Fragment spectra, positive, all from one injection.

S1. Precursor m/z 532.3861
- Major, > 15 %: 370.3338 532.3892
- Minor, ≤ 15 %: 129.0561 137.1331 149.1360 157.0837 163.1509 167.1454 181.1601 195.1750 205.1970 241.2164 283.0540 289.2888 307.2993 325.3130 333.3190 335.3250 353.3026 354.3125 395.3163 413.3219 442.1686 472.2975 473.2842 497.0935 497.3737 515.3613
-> Precursor loses NH3 to 515.3613, C6H10O5 to 370.3338. Fragments with one fitting formula: 137.1331 C10H17+. Formula: undetermined. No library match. Retention time: 3.9 min.

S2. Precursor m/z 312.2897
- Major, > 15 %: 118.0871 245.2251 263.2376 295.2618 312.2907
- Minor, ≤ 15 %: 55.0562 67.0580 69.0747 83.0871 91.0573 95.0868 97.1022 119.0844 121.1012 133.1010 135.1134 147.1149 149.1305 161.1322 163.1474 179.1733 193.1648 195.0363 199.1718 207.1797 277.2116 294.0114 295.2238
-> Tentative composition C19H38NO2+. This scan alone may not settle the call. Retention time: 4.1 min.
Peak assignments: 97.1022 = C7H13+; 118.0871 = C5H12NO2+; 121.1012 = C9H13+; 133.1010 = C10H13+; 161.1322 = C12H17+; 263.2376 = C18H31O+ (loss of CH7NO); 312.2907 = precursor

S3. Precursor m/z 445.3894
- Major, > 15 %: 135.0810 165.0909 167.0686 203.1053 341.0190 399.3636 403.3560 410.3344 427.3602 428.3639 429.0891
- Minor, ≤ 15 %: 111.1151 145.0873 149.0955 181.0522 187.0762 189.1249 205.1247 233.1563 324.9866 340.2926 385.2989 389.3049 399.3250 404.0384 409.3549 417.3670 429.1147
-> Precursor loses NH3 to 428.3639. Fragments with one fitting formula: 135.0810 C9H11O+. Formula: undetermined. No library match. Retention time: 4.1 min.

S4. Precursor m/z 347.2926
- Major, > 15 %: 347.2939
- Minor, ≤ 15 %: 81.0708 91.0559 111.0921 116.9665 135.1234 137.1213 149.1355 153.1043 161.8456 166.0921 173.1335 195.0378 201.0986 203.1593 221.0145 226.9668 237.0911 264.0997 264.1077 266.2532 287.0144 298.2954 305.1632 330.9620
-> Composition C21H40NaO2+; not identified further. Another ion of the same compound would help confirm this. Retention time: 4.0 min.

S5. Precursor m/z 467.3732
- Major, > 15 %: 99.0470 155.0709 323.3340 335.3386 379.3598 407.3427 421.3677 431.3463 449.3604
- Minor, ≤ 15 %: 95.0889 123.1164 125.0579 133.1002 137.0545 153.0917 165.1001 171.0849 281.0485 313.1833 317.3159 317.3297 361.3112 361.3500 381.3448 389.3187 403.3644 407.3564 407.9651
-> Precursor loses CH2O2 to 421.3677. Fragments with one fitting formula: 155.0709 C8H11O3+, 123.1164 C9H15+. Formula: undetermined. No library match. Retention time: 3.8 min.

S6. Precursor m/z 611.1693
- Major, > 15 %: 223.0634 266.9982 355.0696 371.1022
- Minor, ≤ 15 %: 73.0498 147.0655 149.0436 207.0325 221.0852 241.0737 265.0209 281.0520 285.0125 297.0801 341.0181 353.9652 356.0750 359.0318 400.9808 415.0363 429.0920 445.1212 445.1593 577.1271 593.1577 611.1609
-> Likely siloxane background ion. Retention time: 3.8 min.

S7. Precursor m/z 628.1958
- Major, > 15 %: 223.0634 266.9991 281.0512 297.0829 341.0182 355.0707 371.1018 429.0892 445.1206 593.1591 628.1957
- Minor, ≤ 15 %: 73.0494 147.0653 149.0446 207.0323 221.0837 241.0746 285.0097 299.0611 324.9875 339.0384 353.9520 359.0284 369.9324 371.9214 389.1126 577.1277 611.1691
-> Precursor loses NH3 to 611.1691, H2O + NH3 to 593.1591. Formula: undetermined. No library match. Retention time: 3.8 min.

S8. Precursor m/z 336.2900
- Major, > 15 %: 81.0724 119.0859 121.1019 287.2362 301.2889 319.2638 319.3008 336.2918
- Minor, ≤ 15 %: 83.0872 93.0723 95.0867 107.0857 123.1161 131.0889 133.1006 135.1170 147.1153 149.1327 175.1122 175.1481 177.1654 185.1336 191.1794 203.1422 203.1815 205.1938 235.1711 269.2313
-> Composition C21H38NO2+; not identified further. This scan alone may not settle the call. Retention time: 3.9 min.
Peak assignments: 107.0857 = C8H11+; 119.0859 = C9H11+; 121.1019 = C9H13+; 123.1161 = C9H15+; 133.1006 = C10H13+; 135.1170 = C10H15+; 149.1327 = C11H17+; 175.1122 = C12H15O+; 175.1481 = C13H19+; 191.1794 = C14H23+; 235.1711 = C15H23O2+; 287.2362 = C20H31O+ (loss of CH7NO); 319.2638 = C21H35O2+ (loss of NH3); 336.2918 = precursor
Ranked candidates for C21H34O2 [M+NH4]+: 3alpha-hydroxy-5alpha-pregnan-20-one, CC(=O)C1CCC2C3CCC4CC(O)CCC4(C)C3CCC12C 0.10; COC(=O)C1(C)CCCC2(C)C3CCC(C(C)C)CC3=CCC12 0.07; CC(=O)OC1CCC2C3CCC4CCCCC4(C)C3CCC12C 0.04; not listed 0.79

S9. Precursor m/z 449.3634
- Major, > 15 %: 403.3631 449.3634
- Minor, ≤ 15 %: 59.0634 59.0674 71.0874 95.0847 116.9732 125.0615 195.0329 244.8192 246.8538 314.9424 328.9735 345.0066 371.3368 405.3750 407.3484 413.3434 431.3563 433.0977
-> Tentative composition C28H49O4+. This scan alone may not settle the call. Retention time: 3.8 min.

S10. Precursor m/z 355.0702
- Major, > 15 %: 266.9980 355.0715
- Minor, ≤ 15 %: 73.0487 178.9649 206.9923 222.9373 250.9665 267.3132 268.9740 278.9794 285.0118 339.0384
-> Likely siloxane background ion. Retention time: 3.9 min.

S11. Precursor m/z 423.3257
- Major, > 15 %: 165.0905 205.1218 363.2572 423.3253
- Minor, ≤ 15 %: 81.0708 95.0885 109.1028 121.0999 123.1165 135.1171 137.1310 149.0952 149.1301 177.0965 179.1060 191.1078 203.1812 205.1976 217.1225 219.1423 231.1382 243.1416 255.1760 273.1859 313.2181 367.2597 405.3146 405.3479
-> Tentative composition C29H43O2+. Likely class: Prenol lipids. Retention time: 3.9 min.
Peak assignments: 81.0708 = C6H9+; 123.1165 = C9H15+; 135.1171 = C10H15+; 165.0905 = C10H13O2+; 179.1060 = C11H15O2+; 191.1078 = C12H15O2+; 205.1218 = C13H17O2+; 217.1225 = C14H17O2+; 231.1382 = C15H19O2+; 255.1760 = C18H23O+; 273.1859 = C18H25O2+; 313.2181 = C21H29O2+; 405.3146 = C29H41O+ (loss of H2O); 423.3253 = precursor
Ranked candidates: CC(C)=CCCC(C)=CC=CC(C)=CCCC1(C)CCc2c(C)c(O)c(C)c(C)c2O1 as [M+H]+ 0.24; Vatiquinone, CC(C)=CCCC(C)=CCCC(C)=CCCC(C)(O)CCC1=C(C)C(=O)C(C)=C(C)C1=O as [M+H-H2O]+ 0.06; CC(C=CC1C(C)CCCC1(C)C)=CC=CC1(C)CCc2c(C)c(O)c(C)c(C)c2O1 as [M+H]+ 0.04; not listed 0.66

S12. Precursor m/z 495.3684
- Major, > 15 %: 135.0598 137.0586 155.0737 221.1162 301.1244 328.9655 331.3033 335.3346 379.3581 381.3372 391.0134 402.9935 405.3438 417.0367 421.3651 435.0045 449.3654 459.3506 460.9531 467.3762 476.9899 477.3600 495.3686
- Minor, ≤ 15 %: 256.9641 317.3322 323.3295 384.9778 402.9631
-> Tentative composition C29H51O6+. Retention time: 3.8 min.

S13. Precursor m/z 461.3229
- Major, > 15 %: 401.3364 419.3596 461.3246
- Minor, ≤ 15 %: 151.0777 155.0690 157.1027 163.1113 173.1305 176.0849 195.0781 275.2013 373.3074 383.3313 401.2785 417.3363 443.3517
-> Composition C26H46NaO5+; not identified further. Another ion of the same compound would help confirm this. Retention time: 4.0 min.

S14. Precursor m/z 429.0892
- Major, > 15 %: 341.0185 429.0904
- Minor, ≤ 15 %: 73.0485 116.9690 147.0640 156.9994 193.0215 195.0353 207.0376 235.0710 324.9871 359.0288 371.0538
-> Likely siloxane background ion. Retention time: 3.9 min.

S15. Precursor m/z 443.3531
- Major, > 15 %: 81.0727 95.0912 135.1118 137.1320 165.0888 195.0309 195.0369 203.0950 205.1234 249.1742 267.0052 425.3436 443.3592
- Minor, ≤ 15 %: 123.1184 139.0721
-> Precursor loses H2O to 425.3436. Fragments with one fitting formula: 137.1320 C10H17+. Formula: undetermined. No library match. Retention time: 3.8 min.

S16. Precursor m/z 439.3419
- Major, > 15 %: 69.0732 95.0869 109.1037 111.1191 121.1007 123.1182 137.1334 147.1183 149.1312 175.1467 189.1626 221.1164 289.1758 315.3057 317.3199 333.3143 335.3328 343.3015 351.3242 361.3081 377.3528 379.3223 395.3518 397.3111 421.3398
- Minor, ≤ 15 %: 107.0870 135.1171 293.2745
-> Precursor loses CO2 to 395.3518, C2H4O2 to 379.3223. Fragments with one fitting formula: 137.1334 C10H17+, 135.1171 C10H15+, 121.1007 C9H13+. Formula: undetermined. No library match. Retention time: 4.0 min.

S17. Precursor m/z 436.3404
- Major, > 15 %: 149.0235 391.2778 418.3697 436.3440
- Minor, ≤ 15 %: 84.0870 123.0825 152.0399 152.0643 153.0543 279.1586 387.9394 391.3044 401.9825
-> Composition C26H46NO4+; not identified further. This scan alone may not settle the call. Retention time: 4.0 min.

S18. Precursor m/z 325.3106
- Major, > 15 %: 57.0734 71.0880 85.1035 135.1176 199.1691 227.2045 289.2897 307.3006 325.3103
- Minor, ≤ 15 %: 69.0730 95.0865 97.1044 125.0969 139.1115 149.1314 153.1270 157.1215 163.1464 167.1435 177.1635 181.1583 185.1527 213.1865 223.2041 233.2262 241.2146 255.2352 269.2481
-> A weak lead: FA 21:1, C21H40O2, [M+H]+. Retention time: 4.0 min.

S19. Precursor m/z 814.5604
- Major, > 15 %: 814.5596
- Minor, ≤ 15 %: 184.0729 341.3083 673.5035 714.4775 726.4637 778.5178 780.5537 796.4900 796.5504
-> Tentative composition C44H81NO10P+. Retention time: 3.8 min.
Peak assignments: 184.0729 = C5H15NO4P+; 796.5504 = C44H79NO9P+ (loss of H2O); 814.5596 = precursor

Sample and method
Study organism: Homo sapiens/Rattus norvegicus
Study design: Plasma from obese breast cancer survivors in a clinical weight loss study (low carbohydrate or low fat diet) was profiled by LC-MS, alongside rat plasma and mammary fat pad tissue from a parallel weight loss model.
Sample metadata: method: QTOF positive mode
Data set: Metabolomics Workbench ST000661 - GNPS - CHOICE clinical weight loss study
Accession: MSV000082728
